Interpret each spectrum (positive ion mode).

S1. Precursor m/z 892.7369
635.464; 951 C41H63O5+ / 621.486; 1255 C41H65O4+ / 597.486; 1752 C39H65O4+ / 595.471; 1097 C39H63O4+ / 573.486; 3684 C37H65O4+ / 571.472; 1902 C37H63O4+ / 337.273; 1254 C21H37O3+ / 318.211; 2429 /
317.208; 10000 / 311.258; 1896 C19H35O3+ / 237.221; 909 C16H29O+ / 201.163; 997 C15H21+ / 161.132; 1099 C12H17+ / 149.132; 1008 C11H17+ / 147.117; 900 C11H15+ / 145.101; 958 C11H13+ /
135.117; 1713 C10H15+ / 133.101; 1385 C10H13+ / 131.085; 1306 C10H11+ / 123.117; 1086 C9H15+ / 121.101; 2386 C9H13+ / 119.085; 1561 C9H11+ / 109.101; 1387 C8H13+ / 107.085; 1279 C8H11+ /
105.069; 1143 C8H9+ / 95.085; 2162 C7H11+ / 93.069; 1418 C7H9+ / 91.054; 1466 C7H7+
Call: Composition C57H98NO6+; not identified further. Class: Glycerolipids. Estimated probability 0.91. Elutes at 26.3 min.

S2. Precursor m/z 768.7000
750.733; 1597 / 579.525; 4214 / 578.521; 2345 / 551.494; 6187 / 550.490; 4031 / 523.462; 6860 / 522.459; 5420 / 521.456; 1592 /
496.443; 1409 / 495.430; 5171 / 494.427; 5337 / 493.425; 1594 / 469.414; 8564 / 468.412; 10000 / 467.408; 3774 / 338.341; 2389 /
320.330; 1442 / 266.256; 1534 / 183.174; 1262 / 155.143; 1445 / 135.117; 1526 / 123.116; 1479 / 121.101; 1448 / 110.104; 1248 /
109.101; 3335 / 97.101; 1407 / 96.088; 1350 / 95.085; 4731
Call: Fragments with one fitting formula: 155.143 C10H19O+, 135.117 C10H15+, 123.116 C9H15+, 121.101 C9H13+, 109.101 C8H13+, 97.101 C7H13+, 95.085 C7H11+. Elutes at 26.7 min.

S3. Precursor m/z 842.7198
825.717; 10000 C53H95NO5+• / 807.722; 838 / 601.529; 734 / 599.507; 894 / 597.497; 2598 / 571.496; 468 / 547.451; 3147 / 545.467; 2046 /
543.479; 351
Call: Best ion formula, uncertain: C53H96NO6+. Estimated probability 0.90. Elutes at 26.4 min.

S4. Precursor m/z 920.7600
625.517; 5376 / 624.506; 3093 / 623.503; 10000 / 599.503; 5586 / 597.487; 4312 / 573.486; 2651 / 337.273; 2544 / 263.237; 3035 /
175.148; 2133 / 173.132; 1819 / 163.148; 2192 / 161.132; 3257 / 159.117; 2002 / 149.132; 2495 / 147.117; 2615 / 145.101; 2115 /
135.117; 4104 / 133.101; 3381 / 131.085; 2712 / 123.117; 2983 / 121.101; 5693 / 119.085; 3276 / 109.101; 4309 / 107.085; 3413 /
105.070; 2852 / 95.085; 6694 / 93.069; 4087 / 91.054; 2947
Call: Best ion formula, uncertain: C59H100NO6+. Elutes at 26.6 min.

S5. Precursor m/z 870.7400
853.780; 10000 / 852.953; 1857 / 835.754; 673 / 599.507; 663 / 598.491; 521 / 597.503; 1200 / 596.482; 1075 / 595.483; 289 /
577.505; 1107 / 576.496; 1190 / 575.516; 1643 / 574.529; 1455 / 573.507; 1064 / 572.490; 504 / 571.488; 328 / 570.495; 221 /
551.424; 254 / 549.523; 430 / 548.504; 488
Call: Best ion formula, uncertain: C55H98NO6+. What was isolated is the M+2 isotope of that ion. Elutes at 26.6 min.

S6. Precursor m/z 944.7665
927.851; 8213 / 909.892; 644 / 649.604; 890 / 647.583; 1144 C41H77NO4+• / 645.531; 1055 C40H71NO5+• / 627.664; 278 / 625.569; 4558 C46H73+ / 623.594; 10000 C40H79O4+ /
621.584; 521 / 601.662; 468 C43H85+ / 599.582; 5923 / 597.563; 721 / 339.319; 1204 / 337.336; 866 / 311.241; 205 / 287.252; 286 /
285.222; 227 / 269.232; 323
Call: Composition C61H102NO6+; not identified further. Class: Glycerolipids. A better scan would help confirm this. Estimated probability 0.98. Elutes at 26.7 min.

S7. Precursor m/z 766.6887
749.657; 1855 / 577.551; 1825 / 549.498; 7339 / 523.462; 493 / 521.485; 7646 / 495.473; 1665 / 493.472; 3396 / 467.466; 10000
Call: Composition C47H92NO6+; not identified further. A better scan would help confirm this. Elutes at 26.6 min.

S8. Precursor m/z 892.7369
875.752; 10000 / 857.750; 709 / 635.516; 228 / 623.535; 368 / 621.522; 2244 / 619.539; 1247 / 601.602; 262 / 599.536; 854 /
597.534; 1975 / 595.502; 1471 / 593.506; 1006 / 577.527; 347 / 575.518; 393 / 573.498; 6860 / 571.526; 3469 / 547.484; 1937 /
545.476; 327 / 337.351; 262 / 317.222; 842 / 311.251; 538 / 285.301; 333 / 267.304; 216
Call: Best ion formula, uncertain: C57H98NO6+. A better scan would help confirm this. Elutes at 26.3 min.

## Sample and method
Mass spectrometer: LTQ Velos ETD
Run type: pooled QC
Method: LC-MS/MS lipidomics positive mode
Title: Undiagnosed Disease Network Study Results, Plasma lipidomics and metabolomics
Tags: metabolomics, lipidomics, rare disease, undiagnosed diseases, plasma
